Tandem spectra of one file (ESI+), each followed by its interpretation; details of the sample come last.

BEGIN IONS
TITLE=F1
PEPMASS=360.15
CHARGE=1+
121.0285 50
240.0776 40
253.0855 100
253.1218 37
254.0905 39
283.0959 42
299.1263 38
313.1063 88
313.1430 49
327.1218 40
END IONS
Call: No annotation. Retention 170 s.

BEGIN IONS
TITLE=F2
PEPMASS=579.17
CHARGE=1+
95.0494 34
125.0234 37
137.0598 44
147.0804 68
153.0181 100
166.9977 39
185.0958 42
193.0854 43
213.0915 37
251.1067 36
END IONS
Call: Low-mass fragments fit 125.0234 C6H5O3+, 95.0494 C6H7O+. Retention 167 s.

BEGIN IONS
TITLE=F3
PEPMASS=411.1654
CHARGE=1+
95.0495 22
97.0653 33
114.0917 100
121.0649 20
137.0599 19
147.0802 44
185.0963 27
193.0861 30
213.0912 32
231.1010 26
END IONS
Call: Low-mass fragments fit 147.0802 C10H11O+, 121.0649 C8H9O+, 114.0917 C6H12NO+, 97.0653 C6H9O+, 95.0495 C6H7O+. Retention 164 s.

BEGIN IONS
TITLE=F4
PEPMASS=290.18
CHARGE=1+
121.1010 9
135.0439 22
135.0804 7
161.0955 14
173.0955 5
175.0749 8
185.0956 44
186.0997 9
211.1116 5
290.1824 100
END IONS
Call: No confident match or formula. Retention 192 s.

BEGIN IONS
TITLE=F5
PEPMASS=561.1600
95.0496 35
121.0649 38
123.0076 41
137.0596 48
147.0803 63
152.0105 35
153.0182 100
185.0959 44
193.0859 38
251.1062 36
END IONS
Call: Low-mass fragments fit 121.0649 C8H9O+, 95.0496 C6H7O+. Retention 166 s.

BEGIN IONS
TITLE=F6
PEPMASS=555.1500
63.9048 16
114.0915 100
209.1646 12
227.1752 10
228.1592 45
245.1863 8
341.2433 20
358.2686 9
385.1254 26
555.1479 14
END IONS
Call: Low-mass fragments fit 114.0915 C6H12NO+. Retention 168 s.

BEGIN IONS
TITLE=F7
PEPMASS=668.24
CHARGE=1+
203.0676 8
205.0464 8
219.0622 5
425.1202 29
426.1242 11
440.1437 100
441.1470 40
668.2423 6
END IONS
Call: [M+Na]+ of C33H40O13; a weak lead is COc1cc(C(O)C(CO)Oc2c(OC)cc(C3OCC4C(c5cc(OC)c(O)c(OC)c5)OCC34)cc2OC)cc(OC)c1O or something close to it. What was isolated is the M+1 isotope of that ion. Retention 184 s.

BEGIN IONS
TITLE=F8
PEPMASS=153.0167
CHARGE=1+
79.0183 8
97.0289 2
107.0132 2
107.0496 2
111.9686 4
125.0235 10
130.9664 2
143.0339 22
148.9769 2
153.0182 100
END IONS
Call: Low-mass fragments fit 125.0235 C6H5O3+, 97.0289 C5H5O2+. Retention 157 s.

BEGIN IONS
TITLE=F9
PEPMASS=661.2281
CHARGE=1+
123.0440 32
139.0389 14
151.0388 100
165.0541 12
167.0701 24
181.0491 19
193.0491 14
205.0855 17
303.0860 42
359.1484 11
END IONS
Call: Low-mass fragments fit 151.0388 C8H7O3+, 139.0389 C7H7O3+, 123.0440 C7H7O2+. Retention 186 s.

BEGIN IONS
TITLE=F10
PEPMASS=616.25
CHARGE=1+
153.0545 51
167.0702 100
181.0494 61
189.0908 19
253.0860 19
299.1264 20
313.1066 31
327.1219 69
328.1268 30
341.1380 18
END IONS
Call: Low-mass fragments fit 153.0545 C8H9O3+. Retention 182 s.

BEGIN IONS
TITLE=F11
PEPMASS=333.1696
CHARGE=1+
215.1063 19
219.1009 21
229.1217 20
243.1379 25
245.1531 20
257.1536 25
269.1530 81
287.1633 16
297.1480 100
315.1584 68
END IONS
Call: Unassigned. Retention 188 s.

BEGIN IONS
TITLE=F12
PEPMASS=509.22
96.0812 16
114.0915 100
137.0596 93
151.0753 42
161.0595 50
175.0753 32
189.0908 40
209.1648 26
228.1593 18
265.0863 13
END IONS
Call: Low-mass fragments fit 114.0915 C6H12NO+, 96.0812 C6H10N+. Retention 159 s.

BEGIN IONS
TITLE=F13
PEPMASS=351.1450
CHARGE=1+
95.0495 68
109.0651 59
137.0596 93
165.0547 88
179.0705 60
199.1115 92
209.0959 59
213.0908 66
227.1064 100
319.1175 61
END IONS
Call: Low-mass fragments fit 109.0651 C7H9O+, 95.0495 C6H7O+. Retention 147 s.

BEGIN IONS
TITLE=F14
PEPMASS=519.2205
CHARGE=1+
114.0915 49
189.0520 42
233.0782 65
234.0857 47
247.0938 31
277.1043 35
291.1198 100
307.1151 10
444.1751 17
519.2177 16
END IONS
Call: Low-mass fragments fit 114.0915 C6H12NO+. Retention 161 s.

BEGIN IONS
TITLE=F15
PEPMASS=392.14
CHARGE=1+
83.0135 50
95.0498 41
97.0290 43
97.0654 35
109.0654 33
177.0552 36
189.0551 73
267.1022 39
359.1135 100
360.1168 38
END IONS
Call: Low-mass fragments fit 109.0654 C7H9O+, 97.0654 C6H9O+, 97.0290 C5H5O2+, 95.0498 C6H7O+. Retention 147 s.

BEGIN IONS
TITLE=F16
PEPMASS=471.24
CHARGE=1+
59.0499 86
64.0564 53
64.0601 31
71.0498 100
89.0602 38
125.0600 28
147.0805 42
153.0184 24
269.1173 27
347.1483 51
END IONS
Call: Low-mass fragments fit 125.0600 C7H9O2+, 89.0602 C4H9O2+, 71.0498 C4H7O+. Retention 166 s.

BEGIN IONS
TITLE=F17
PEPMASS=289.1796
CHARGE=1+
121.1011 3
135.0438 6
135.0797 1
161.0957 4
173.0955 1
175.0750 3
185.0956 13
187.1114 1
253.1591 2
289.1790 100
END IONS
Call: Low-mass fragments fit 121.1011 C9H13+. Retention 191 s.

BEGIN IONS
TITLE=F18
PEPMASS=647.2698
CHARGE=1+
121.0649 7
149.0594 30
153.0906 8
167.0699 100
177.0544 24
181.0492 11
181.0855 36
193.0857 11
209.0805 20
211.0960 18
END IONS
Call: Low-mass fragments fit 121.0649 C8H9O+. Retention 194 s.

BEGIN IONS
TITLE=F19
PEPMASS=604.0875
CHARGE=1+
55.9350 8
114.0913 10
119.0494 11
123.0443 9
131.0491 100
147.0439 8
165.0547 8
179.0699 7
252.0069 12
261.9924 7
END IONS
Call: Low-mass fragments fit 123.0443 C7H7O2+, 114.0913 C6H12NO+. Retention 182 s.

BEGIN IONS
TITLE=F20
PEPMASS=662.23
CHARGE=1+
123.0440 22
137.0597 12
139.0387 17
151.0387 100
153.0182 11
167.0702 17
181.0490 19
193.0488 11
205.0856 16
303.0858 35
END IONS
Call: Tentative composition C36H37O12+. What was isolated is the M+1 isotope of that ion. Retention 187 s.

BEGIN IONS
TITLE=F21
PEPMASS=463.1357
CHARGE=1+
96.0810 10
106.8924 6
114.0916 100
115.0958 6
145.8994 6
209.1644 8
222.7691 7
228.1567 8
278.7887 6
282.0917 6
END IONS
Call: Low-mass fragments fit 114.0916 C6H12NO+, 96.0810 C6H10N+. Retention 167 s.

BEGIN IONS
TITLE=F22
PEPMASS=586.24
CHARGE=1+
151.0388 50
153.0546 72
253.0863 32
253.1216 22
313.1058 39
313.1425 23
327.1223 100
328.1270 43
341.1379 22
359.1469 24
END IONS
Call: Low-mass fragments fit 153.0546 C8H9O3+, 151.0388 C8H7O3+. Retention 182 s.

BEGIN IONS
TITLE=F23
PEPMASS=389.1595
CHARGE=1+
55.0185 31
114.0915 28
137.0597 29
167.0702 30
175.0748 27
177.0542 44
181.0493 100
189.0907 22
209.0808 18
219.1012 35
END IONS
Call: Low-mass fragments fit 114.0915 C6H12NO+, 55.0185 C3H3O+. Retention 170 s.

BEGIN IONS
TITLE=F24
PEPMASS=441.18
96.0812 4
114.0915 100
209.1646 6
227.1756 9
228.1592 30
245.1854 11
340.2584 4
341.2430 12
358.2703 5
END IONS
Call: Low-mass fragments fit 114.0915 C6H12NO+. Retention 163 s.

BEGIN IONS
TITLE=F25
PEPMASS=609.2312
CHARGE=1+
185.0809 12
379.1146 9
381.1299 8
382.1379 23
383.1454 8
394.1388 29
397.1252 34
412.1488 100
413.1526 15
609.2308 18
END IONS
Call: No confident match or formula. Retention 176 s.

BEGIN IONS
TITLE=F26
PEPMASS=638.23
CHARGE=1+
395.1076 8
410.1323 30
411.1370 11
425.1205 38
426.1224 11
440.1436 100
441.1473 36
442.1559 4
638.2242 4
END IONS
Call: Tentative composition C32H38NaO12+. What was isolated is the M+1 isotope of that ion. Retention 187 s.

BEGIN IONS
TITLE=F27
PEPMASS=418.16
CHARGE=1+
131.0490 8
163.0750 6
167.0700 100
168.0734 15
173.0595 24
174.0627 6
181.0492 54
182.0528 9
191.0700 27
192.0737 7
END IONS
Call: [M+Na]+ of C18H26N4O4S; best candidate, uncertain: CC(C)CC(=O)N1CCCC(COc2cccc3c2C(N)=NS(=O)(=O)N3)C1. What was isolated is the M+1 isotope of that ion. Retention 187 s.

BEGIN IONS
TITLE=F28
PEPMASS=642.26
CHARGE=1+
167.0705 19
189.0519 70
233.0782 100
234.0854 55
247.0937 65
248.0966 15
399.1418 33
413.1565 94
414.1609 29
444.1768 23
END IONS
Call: Likely formula C32H42O12 ([M+Na]+, ion C32H42NaO12+). What was isolated is the M+1 isotope of that ion. Retention 186 s.

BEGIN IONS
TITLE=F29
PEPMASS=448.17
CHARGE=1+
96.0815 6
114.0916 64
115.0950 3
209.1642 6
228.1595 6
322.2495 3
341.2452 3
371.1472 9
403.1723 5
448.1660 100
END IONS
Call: Low-mass fragments fit 114.0916 C6H12NO+, 96.0815 C6H10N+. Retention 166 s.

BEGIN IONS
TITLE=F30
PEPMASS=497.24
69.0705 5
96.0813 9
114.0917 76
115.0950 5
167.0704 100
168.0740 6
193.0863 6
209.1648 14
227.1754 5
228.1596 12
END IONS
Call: Low-mass fragments fit 114.0917 C6H12NO+, 96.0813 C6H10N+, 69.0705 C5H9+. Retention 161 s.

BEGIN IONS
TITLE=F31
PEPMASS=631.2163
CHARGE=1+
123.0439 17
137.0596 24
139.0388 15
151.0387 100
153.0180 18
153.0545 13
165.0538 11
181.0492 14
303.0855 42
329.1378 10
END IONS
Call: Low-mass fragments fit 153.0545 C8H9O3+, 139.0388 C7H7O3+, 123.0439 C7H7O2+. Retention 190 s.

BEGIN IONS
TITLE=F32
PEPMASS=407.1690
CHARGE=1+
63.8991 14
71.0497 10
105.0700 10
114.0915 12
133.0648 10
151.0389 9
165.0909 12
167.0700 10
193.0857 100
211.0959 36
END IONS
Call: Low-mass fragments fit 114.0915 C6H12NO+, 105.0700 C8H9+, 71.0497 C4H7O+. Retention 157 s.

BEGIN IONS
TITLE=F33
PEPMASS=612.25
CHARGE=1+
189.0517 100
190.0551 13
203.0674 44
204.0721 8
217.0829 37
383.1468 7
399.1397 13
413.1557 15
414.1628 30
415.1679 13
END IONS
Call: Tentative composition C31H40NaO11+. What was isolated is the M+1 isotope of that ion. Retention 172 s.

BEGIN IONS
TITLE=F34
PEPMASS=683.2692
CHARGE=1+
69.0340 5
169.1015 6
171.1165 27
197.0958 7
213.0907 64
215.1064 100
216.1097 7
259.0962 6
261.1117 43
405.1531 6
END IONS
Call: Low-mass fragments fit 171.1165 C13H15+, 169.1015 C13H13+, 69.0340 C4H5O+. Retention 186 s.

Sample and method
Sample origin: Euphorbiaceae
Acquired on: Q-Exactive Plus
Study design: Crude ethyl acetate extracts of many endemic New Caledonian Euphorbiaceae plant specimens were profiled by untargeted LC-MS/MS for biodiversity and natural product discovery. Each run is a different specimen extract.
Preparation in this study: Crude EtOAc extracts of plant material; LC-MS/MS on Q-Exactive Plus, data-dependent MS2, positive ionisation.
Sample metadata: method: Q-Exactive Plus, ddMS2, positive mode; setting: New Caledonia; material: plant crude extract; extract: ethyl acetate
Title: New Caledonian Euphorbiaceae part2
MassIVE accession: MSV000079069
